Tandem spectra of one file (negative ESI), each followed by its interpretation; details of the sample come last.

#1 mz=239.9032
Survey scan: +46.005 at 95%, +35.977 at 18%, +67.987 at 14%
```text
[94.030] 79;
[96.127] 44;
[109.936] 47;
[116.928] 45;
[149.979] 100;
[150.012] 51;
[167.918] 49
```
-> Reads as inorganic or metal-containing ion. This scan alone may not settle the call. RT = 432 s Energy setting: 35.

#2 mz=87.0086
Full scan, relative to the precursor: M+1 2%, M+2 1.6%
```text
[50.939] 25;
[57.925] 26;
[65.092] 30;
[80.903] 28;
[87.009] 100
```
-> Reads as inorganic or metal-containing ion. RT = 434 s Energy setting: 35.

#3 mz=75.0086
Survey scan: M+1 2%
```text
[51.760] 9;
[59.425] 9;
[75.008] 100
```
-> The ion is C2H3O3-. This scan alone may not settle the call. RT = 435 s Energy setting: 35.

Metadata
Organism: Homo sapiens
Mass spectrometer: Thermo Fusion Tribrid Orbitrap
Preparation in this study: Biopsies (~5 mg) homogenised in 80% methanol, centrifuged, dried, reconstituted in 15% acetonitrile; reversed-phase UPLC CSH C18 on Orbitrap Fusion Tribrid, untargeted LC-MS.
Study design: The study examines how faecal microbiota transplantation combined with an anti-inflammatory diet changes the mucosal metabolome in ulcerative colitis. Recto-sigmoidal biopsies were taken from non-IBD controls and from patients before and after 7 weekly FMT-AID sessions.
Sample: material: colon biopsy; treatment: before FMT-AID; clinical group: ulcerative colitis; sample source: Biopsy
Data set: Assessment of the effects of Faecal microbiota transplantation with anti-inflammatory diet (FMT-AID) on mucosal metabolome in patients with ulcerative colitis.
